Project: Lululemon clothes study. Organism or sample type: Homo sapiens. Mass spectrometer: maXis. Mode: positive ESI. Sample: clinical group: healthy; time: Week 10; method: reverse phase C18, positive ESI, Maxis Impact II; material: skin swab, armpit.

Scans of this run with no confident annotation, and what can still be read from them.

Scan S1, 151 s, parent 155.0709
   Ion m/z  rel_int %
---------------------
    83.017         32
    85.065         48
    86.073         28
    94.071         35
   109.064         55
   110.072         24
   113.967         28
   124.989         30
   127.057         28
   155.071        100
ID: Composition C8H11O3+; not identified further. This scan alone may not settle the call.

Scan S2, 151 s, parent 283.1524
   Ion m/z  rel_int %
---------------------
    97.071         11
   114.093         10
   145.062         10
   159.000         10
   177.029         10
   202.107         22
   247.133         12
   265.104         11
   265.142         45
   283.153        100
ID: Ion formula probably C15H23O5+. This scan alone may not settle the call.

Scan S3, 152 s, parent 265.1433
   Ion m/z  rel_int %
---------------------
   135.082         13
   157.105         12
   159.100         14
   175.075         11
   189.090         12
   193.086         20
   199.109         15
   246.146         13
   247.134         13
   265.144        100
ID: Composition C15H21O4+; not identified further.

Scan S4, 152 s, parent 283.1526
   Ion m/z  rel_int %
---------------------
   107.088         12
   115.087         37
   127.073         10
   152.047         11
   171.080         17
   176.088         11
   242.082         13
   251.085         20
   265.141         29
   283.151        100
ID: Ion formula probably C15H23O5+. This scan alone may not settle the call.

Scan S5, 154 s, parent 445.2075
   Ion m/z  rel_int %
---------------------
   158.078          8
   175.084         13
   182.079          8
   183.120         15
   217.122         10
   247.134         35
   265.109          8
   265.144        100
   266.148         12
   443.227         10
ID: Tentatively dihydrophaseic acid 4-O-glucoside, CC(C=CC1(O)C2(C)COC1(C)CC(OC1OC(CO)C(O)C(O)C1O)C2)=CC(=O)O or a related isomer (C21H32O10, [M+H]+). Estimated probability 0.54.
Possible structures for C21H32O10 [M+H]+ (probability): dihydrophaseic acid 4-O-glucoside, CC(C=CC1(O)C2(C)COC1(C)CC(OC1OC(CO)C(O)C(O)C1O)C2)=CC(=O)O: 0.54; not listed: 0.46
Fragment ions: m/z 265.144 C15H21O4+; m/z 265.109 C14H17O5+; m/z 247.134 C15H19O3+; m/z 217.122 C14H17O2+

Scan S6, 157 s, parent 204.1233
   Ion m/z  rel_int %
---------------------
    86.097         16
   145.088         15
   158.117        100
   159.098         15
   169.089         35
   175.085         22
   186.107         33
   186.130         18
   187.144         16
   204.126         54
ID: Mass differences fit CH2O2 to 158.117. Small ions: 86.097 C5H12N+. Possible markers: 86.097 (leucine or isoleucine immonium).

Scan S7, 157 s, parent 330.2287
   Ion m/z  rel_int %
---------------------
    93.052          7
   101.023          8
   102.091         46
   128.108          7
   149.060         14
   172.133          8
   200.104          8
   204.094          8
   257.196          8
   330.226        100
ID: Ion formula probably C17H32NO5+. This scan alone may not settle the call.

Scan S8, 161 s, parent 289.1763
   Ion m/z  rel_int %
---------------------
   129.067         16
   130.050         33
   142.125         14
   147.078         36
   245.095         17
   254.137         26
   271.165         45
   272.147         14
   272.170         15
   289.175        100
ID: Ion formula probably C13H25N2O5+. Estimated probability 0.90.
Possible structures for C13H24N2O5 [M+H]+ (probability): CCCCC(C)(O)CC(=O)NC(CCC(N)=O)C(=O)O: 0.12; 5-amino-2-(3-hydroxyoctanoylamino)-5-oxopentanoic acid, CCCCCC(O)CC(=O)NC(CCC(N)=O)C(=O)O (in silico): 0.10; not listed: 0.78
Fragment ions: m/z 289.175 C13H25N2O5+ (precursor); m/z 272.147 C13H22NO5+; m/z 271.165 C13H23N2O4+; m/z 254.137 C13H20NO4+; m/z 147.078 C5H11N2O3+; m/z 130.050 C5H8NO3+; m/z 129.067 C5H9N2O2+

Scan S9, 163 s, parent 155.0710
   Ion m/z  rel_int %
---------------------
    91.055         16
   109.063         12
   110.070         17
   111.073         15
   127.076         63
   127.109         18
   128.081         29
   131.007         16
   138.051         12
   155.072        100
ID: Composition C8H11O3+; not identified further. This scan alone may not settle the call.

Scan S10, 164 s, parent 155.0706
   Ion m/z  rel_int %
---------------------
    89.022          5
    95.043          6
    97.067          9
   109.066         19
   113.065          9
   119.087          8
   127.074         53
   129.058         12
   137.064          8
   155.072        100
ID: C8H11O3+; most likely C8H10O3 as [M+H]+. No structure assigned. Estimated probability 0.82.
Possible structures for C8H10O3 [M+H]+ (probability): 1-(2-methylprop-2-enoyl)cyclopropane-1-carboxylic acid, C=C(C)C(=O)C1(C(=O)O)CC1: 0.13; Nemanifuranone A, CC=CC1=C(C)C(=O)C(O)O1: 0.04; 2-oxo-3-prop-1-en-2-yloxolane-3-carbaldehyde, C=C(C)C1(C=O)CCOC1=O: 0.04; not listed: 0.79
Fragment ions: m/z 155.072 C8H11O3+ (precursor); m/z 127.074 C7H11O2+; m/z 109.066 C7H9O+; m/z 89.022 C3H5O3+

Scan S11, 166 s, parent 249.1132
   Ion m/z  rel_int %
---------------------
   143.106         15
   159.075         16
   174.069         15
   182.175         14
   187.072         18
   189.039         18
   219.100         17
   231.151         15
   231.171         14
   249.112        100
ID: Ion formula probably C14H17O4+. This scan alone may not settle the call. Much of the strong signal is not assigned to this ion.

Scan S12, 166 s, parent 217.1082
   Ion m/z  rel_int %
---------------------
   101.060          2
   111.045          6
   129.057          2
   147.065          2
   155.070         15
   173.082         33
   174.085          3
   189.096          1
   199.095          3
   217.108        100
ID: [M+H]+ of C10H16O5; best candidate, uncertain: Lactone G (AA-DEG), O=C1CCCCC(=O)OCCOCCO1. This scan alone may not settle the call. Estimated probability 0.57.
Possible structures for C10H16O5 [M+H]+ (probability): Lactone G (AA-DEG), O=C1CCCCC(=O)OCCOCCO1: 0.57; not listed: 0.43
Fragment ions: m/z 217.108 C10H17O5+ (precursor); m/z 199.095 C10H15O4+; m/z 173.082 C8H13O4+; m/z 155.070 C8H11O3+; m/z 147.065 C6H11O4+; m/z 111.045 C6H7O2+; m/z 101.060 C5H9O2+

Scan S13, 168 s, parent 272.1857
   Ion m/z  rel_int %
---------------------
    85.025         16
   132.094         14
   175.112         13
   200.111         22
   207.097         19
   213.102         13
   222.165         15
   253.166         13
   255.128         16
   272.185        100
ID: Composition C14H26NO4+; not identified further. This scan alone may not settle the call.

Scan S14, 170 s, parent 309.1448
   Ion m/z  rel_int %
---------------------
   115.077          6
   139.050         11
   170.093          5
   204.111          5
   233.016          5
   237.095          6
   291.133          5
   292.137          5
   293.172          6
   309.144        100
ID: Mass differences fit H2O to 291.133.

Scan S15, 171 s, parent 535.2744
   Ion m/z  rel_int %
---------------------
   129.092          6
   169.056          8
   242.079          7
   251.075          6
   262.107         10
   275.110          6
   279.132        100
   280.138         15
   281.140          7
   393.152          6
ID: Ion formula probably C24H40N4NaO8+. This scan alone may not settle the call. Estimated probability 0.78.
Fragment ions: m/z 129.092 C7H13O2+

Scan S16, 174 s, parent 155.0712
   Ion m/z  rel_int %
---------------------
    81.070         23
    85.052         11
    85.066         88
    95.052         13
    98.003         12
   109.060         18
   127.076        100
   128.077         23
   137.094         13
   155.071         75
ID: Composition C8H11O3+; not identified further. This scan alone may not settle the call. Estimated probability 0.94.
Fragment ions: m/z 155.071 C8H11O3+ (precursor); m/z 127.076 C7H11O2+; m/z 85.066 C5H9O+; m/z 81.070 C6H9+

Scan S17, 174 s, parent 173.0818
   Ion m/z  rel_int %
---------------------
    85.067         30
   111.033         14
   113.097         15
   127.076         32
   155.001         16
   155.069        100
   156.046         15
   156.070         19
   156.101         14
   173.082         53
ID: C8H13O4+; most likely C8H12O4 as [M+H]+. No structure assigned. This scan alone may not settle the call. Estimated probability 0.83.
Possible structures for C8H12O4 [M+H]+ (probability): 1,2-Cyclohexanedicarboxylic acid, O=C(O)C1CCCCC1C(=O)O: 0.12; 1,4-Cyclohexanedicarboxylic acid, O=C(O)C1CCC(C(=O)O)CC1: 0.06; not listed: 0.82
Fragment ions: m/z 173.082 C8H13O4+ (precursor); m/z 155.069 C8H11O3+; m/z 127.076 C7H11O2+; m/z 85.067 C5H9O+

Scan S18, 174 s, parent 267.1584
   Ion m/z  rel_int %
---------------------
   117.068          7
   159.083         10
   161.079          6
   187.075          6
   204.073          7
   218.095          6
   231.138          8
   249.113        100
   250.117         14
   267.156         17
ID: Ion formula probably C15H23O4+. This scan alone may not settle the call. Much of the strong signal is not assigned to this ion.

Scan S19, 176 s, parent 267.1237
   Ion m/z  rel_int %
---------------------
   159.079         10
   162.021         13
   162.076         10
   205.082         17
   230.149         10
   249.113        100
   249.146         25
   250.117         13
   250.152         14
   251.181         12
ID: Composition C14H19O5+; not identified further. This scan alone may not settle the call. Estimated probability 0.92.
Fragment ions: m/z 249.113 C14H17O4+; m/z 159.079 C11H11O+

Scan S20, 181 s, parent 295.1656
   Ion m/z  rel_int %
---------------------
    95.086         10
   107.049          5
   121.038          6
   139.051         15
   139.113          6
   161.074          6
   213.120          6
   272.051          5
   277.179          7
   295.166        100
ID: Composition C15H23N2O4+; not identified further. This scan alone may not settle the call.

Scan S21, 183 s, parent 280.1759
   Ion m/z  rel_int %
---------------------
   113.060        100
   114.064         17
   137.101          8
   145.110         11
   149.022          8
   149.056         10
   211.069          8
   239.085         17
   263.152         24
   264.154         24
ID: Ion formula probably C12H26NO6+. This scan alone may not settle the call. Estimated probability 0.74.
Fragment ions: m/z 263.152 C12H23O6+; m/z 113.060 C6H9O2+

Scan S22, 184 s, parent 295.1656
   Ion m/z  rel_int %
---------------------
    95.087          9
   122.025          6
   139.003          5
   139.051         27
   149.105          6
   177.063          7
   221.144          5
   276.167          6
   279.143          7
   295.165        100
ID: C15H23N2O4+; most likely C15H22N2O4 as [M+H]+. No structure assigned. This scan alone may not settle the call. Estimated probability 0.79.
Fragment ions: m/z 295.165 C15H23N2O4+ (precursor); m/z 139.051 C6H7N2O2+; m/z 122.025 C6H4NO2+; m/z 95.087 C7H11+

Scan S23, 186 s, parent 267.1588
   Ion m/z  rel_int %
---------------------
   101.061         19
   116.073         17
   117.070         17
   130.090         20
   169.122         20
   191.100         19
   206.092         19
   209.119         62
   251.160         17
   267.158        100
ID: Ion formula probably C15H23O4+.

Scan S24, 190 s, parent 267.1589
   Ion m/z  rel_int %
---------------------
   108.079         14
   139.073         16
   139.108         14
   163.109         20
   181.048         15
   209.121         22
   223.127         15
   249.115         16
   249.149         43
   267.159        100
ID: Ion formula probably C15H23O4+. Much of the strong signal is not assigned to this ion.

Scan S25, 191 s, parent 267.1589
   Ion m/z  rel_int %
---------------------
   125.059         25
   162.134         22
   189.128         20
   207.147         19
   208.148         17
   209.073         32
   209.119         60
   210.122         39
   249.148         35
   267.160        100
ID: Composition C15H23O4+; not identified further.

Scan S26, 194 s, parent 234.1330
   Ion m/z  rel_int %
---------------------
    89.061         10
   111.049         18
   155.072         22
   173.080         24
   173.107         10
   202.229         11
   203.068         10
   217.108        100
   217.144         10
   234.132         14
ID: Ion formula probably C10H20NO5+. Estimated probability 0.81.
Possible structures (probability): Lactone G (AA-DEG), O=C1CCCCC(=O)OCCOCCO1 as [M+NH4]+: 0.15; Hopantenic acid, CC(C)(CO)C(O)C(=O)NCCCC(=O)O as [M+H]+: 0.04; not listed: 0.81
Fragment ions: m/z 234.132 C10H20NO5+ (precursor); m/z 217.108 C10H17O5+; m/z 173.080 C8H13O4+; m/z 89.061 C4H9O2+

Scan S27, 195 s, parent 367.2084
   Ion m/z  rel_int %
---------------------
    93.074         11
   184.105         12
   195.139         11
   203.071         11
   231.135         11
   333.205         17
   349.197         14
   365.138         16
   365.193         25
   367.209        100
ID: Ion formula probably C18H32NaO6+. Another ion of the same compound would help confirm this.

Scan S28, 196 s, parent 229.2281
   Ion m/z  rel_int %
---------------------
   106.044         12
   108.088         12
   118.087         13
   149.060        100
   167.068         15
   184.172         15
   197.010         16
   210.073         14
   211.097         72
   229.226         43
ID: Composition C13H29N2O+; not identified further. This scan alone may not settle the call. Much of the strong signal is not assigned to this ion.

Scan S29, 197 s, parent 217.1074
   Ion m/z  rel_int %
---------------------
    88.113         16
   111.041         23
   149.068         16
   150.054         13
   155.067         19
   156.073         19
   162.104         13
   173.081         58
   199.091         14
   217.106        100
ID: Ion formula probably C10H17O5+. Possibly formed in the source. Much of the strong signal is not assigned to this ion.

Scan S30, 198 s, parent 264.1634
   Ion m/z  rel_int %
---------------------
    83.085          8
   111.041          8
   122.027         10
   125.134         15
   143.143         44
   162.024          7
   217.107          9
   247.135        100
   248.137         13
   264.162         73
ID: Formula candidates: C12H26NO3S+ 0.32. Mass differences fit NH3 to 247.135. Small ions: 125.134 C9H17+, 83.085 C6H11+.

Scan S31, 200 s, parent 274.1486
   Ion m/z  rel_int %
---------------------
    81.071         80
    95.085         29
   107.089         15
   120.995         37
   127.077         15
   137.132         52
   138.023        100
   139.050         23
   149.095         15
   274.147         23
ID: C13H24NO3S+; most likely C13H23NO3S as [M+H]+. No structure assigned. This scan alone may not settle the call. Estimated probability 0.92.
Possible structures for C13H23NO3S [M+H]+ (probability): CC1(C)C2CCC1(C)C(NC(=O)CS(C)(=O)=O)C2 (in silico): 0.13; not listed: 0.87
Fragment ions: m/z 274.147 C13H24NO3S+ (precursor); m/z 149.095 C10H13O+; m/z 138.023 C3H8NO3S+; m/z 137.132 C10H17+; m/z 127.077 C7H11O2+; m/z 120.995 C3H5O3S+; m/z 95.085 C7H11+; m/z 81.071 C6H9+

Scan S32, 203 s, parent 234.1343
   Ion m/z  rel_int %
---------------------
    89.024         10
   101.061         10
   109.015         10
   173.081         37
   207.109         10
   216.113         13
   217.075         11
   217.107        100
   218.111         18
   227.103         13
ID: Ion formula probably C10H20NO5+. Estimated probability 0.81.
Fragment ions: m/z 217.107 C10H17O5+; m/z 173.081 C8H13O4+; m/z 109.015 C2H5O5+; m/z 101.061 C5H9O2+; m/z 89.024 C3H5O3+

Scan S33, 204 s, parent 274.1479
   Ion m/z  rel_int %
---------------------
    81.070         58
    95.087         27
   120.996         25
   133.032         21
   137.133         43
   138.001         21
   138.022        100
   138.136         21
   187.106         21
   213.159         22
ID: C13H24NO3S+; most likely C13H23NO3S as [M+H]+. No structure assigned. This scan alone may not settle the call. Estimated probability 0.92.
Possible structures for C13H23NO3S [M+H]+ (probability): CC1(C)C2CCC1(C)C(NC(=O)CS(C)(=O)=O)C2 (in silico): 0.13; not listed: 0.87
Fragment ions: m/z 138.022 C3H8NO3S+; m/z 138.001 C6H4NOS+; m/z 137.133 C10H17+; m/z 133.032 C5H9O2S+; m/z 120.996 C3H5O3S+; m/z 95.087 C7H11+; m/z 81.070 C6H9+

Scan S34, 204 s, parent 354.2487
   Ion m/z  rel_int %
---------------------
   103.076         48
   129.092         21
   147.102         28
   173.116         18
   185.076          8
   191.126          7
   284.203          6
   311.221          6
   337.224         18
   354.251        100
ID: Ion formula probably C16H36NO7+. The call may need more than this one scan. Estimated probability 0.68.
Fragment ions: m/z 354.251 C16H36NO7+ (precursor); m/z 337.224 C16H33O7+; m/z 191.126 C9H19O4+; m/z 173.116 C9H17O3+; m/z 147.102 C7H15O3+; m/z 129.092 C7H13O2+; m/z 103.076 C5H11O2+
